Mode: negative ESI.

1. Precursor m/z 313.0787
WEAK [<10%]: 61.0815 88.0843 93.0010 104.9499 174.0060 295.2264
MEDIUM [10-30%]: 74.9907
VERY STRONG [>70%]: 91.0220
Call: Formula candidates: C11H21O6S2- (61% of fragment height). The first would be C11H22O6S2 as [M-H]-. Assuming C11H21O6S2-: fragments: 93.0010 C2H5O2S-, 91.0220 C3H7OS-, 74.9907 C2H3OS-. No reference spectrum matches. Retention 787 s. Collision energy 30.

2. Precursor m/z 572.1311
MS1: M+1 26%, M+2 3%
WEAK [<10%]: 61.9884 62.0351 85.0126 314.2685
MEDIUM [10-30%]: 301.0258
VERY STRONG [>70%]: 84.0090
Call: Formula candidates: C29H22N3O10- (74% of fragment height); C27H27NO11P- (74% of fragment height). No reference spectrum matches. Retention 787 s. Collision energy 30.

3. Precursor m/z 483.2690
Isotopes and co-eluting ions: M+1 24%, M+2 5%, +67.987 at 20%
WEAK [<10%]: 98.0242 [C4H4NO2-] 104.0355 [C3H6NO3-] 117.0665 [C4H9N2O2-] 129.0668 [C5H9N2O2-] 159.0777 [C6H11N2O3-] 160.8274 195.0391 [C6H8N2NaO4-] 238.2578 277.2099 375.3563
MEDIUM [10-30%]: 74.0245 [C2H4NO2-] 87.0563 [C3H7N2O-] 141.0666 [C6H9N2O2-] 173.0571 385.2703 [C20H37N2O5- (C2H3NaO3 lost)] 416.2859 483.2679 [precursor]
STRONG [30-70%]: 99.0564 [C4H7N2O-] 225.0492 [C7H10N2NaO5-] 255.2327 [C16H31O2-]
VERY STRONG [>70%]: 415.2811 [C21H39N2O6- (CHNaO2 lost)]
Call: Ion formula probably C22H40N2NaO8-. Another ion of the same compound would help confirm this. Retention 790 s. Collision energy 30.

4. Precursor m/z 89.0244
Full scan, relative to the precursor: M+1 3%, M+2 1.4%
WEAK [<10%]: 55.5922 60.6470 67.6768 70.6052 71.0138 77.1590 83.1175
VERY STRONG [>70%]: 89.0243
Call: The ion is C3H5O3-. A better scan would help confirm this. Retention 791 s. Collision energy 30.

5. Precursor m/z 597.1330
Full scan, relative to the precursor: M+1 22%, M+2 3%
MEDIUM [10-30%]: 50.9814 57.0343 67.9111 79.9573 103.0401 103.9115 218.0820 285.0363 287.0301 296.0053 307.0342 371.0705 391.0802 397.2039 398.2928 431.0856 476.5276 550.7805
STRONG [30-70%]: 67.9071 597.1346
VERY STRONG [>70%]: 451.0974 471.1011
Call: No formula scored well. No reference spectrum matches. Retention 791 s. Collision energy 30.

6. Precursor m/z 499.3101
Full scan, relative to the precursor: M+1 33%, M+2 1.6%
WEAK [<10%]: 61.9882 64.0541 246.0918 247.2490
MEDIUM [10-30%]: 96.9600 [HO4S-]
VERY STRONG [>70%]: 499.3092 [precursor]
Call: Ion formula probably C27H47O6S-. Likely class: Steroids and steroid derivatives. Retention 791 s. Collision energy 30.

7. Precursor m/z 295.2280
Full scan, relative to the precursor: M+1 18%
WEAK [<10%]: 174.7874 196.8280 265.2167 [C17H29O2- (CH2O lost)] 277.2177 [C18H29O2- (H2O lost)]
VERY STRONG [>70%]: 295.2277 [precursor]
Call: C18H31O3-; most likely C18H32O3 as [M-H]-. No structure assigned. Retention 792 s. Collision energy 30.
Possible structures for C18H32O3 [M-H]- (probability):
  16-(oxiran-2-yl)hexadec-9-enoic acid, O=C(O)CCCCCCCC=CCCCCCCC1CO1: 26%
  16-(oxiran-2-yl)hexadec-8-enoic acid, O=C(O)CCCCCCC=CCCCCCCCC1CO1: 11%
  16-(oxiran-2-yl)hexadec-5-enoic acid, O=C(O)CCCC=CCCCCCCCCCCC1CO1: 7%
  none of these: 56%

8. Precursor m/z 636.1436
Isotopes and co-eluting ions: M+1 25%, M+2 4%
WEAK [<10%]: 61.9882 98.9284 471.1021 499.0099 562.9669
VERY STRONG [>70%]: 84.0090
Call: Formula candidates: C35H27NO9P- (79% of fragment height). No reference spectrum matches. Retention 792 s. Collision energy 30.

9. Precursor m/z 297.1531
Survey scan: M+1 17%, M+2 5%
WEAK [<10%]: 56.0348 56.9956 127.0268 141.9591 145.9835 170.0040 184.0163 185.9496 210.8327 226.0648
MEDIUM [10-30%]: 183.0118 [C8H7O3S- (C8H18 lost)]
VERY STRONG [>70%]: 297.1527 [precursor]
Call: C16H25O3S-; most likely C16H26O3S as [M-H]-. No structure assigned. Likely class: Benzene and substituted derivatives. A better scan would help confirm this. Retention 793 s. Collision energy 30.
Possible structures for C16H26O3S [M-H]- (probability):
  4-decan-3-ylbenzenesulfonic acid, CCCCCCCC(CC)c1ccc(S(=O)(=O)O)cc1: 17%
  4-decan-2-ylbenzenesulfonic acid, CCCCCCCCC(C)c1ccc(S(=O)(=O)O)cc1: 6%
  4-decylbenzenesulfonic acid, CCCCCCCCCCc1ccc(S(=O)(=O)O)cc1: 4%
  4-decan-5-ylbenzenesulfonic acid, CCCCCC(CCCC)c1ccc(S(=O)(=O)O)cc1: 4%
  C10-LAS, CCCCCCC(CCC)c1ccc(S(=O)(=O)O)cc1: 3%
  none of these: 66%

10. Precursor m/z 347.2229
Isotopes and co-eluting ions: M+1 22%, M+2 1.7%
WEAK [<10%]: 164.0797 183.1387 [C11H19O2- (C10H12O2 lost)] 332.1988
MEDIUM [10-30%]: 150.0685 [C9H10O2-•]
VERY STRONG [>70%]: 163.0763 [C10H11O2- (C11H20O2 lost)] 347.2224 [precursor]
Call: Tentatively 7'-Carboxy-alpha-chromanol, Cc1c(C)c2c(c(C)c1O)CCC(C)(CCCC(C)CCC(=O)O)O2 (C21H32O4, [M-H]-). Likely class: Benzopyrans. Retention 793 s. Collision energy 30.
Possible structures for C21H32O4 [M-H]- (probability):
  7'-Carboxy-alpha-chromanol, Cc1c(C)c2c(c(C)c1O)CCC(C)(CCCC(C)CCC(=O)O)O2: 68%
  none of these: 32%

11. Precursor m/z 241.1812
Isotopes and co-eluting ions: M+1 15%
WEAK [<10%]: 90.0153 181.1595 [C12H21O- (C2H4O2 lost)]
MEDIUM [10-30%]: 173.9782
STRONG [30-70%]: 241.1809 [precursor]
VERY STRONG [>70%]: 59.0139 [C2H3O2- (C12H22O lost)]
Call: C14H25O3-; most likely C14H26O3 as [M-H]-. No structure assigned. Retention 793 s. Collision energy 30.

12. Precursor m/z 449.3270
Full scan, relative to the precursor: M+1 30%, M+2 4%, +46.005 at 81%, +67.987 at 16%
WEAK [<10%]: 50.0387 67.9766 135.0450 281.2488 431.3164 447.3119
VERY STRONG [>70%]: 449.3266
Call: C27H45O5-; most likely C27H46O5 as [M-H]-. No structure assigned. Retention 794 s. Collision energy 30.

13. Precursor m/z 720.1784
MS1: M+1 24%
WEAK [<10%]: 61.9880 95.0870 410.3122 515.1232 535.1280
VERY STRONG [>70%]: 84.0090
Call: Formula candidates: C32H34NO18- (91% of fragment height). The first would be C32H35NO18 as [M-H]-. Assuming C32H34NO18-: peaks explained: 515.1232 C18H27O17-, 84.0090 C3H2NO2-. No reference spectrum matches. Retention 794 s. Collision energy 30.

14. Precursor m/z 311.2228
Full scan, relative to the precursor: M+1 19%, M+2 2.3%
WEAK [<10%]: 148.0527 157.1913 180.0428 181.0457 183.0120 249.2481 250.2259 267.2322 [C17H31O2- (CO2 lost)] 294.2165
MEDIUM [10-30%]: 293.2118 [C18H29O3- (H2O lost)]
STRONG [30-70%]: 249.2220 [C17H29O- (CH2O3 lost)]
VERY STRONG [>70%]: 311.2225 [precursor]
Call: Probably FA 18:2;O2, C18H32O4, as [M-H]-. Retention 794 s. Collision energy 30.

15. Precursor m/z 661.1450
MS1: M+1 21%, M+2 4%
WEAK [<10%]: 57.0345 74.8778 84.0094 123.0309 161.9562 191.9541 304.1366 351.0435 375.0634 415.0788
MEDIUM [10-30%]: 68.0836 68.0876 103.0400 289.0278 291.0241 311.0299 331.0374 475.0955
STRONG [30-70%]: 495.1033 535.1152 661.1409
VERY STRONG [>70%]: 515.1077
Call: No formula scored well. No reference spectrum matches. Retention 795 s. Collision energy 30.

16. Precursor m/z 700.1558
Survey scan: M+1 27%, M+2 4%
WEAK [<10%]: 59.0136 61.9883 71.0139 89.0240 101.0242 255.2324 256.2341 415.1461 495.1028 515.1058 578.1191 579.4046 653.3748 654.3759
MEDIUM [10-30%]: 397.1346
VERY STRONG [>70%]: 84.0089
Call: Formula candidates: C29H34NO17S- (76% of fragment height). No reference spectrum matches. Retention 796 s. Collision energy 30.

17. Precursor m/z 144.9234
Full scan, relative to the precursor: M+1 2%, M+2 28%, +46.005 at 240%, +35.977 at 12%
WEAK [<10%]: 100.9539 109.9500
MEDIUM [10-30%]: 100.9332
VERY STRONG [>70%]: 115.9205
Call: Reads as inorganic or metal-containing ion. A better scan would help confirm this. Retention 796 s. Collision energy 30.

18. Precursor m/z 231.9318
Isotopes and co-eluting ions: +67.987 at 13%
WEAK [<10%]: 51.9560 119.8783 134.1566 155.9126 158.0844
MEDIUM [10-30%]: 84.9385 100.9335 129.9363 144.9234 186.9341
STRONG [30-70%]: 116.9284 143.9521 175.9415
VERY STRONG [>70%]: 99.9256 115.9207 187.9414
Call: Reads as inorganic or metal-containing ion. Retention 799 s. Collision energy 30.

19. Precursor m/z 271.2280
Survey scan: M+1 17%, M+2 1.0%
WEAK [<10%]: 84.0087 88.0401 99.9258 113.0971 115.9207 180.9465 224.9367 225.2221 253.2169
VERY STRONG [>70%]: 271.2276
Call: The ion is C16H31O3-. Retention 799 s. Collision energy 30.

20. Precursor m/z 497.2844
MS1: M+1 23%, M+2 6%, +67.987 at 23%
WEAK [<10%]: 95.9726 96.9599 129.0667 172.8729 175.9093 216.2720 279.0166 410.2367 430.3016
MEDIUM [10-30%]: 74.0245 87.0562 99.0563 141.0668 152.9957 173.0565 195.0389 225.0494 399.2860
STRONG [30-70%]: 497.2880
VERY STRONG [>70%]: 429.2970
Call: No formula scored well. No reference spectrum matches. Retention 805 s. Collision energy 30.

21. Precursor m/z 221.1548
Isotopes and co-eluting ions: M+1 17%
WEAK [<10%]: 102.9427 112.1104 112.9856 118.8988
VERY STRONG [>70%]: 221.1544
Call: Ion formula probably C14H21O2-. Retention 805 s. Collision energy 30.

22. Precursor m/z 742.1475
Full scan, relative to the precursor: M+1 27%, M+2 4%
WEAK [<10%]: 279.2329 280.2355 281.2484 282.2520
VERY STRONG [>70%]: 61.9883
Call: No formula scored well. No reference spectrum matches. Retention 807 s. Collision energy 30.

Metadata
Mass spectrometer: Thermo Scientific Q Exactive Plus
Accession: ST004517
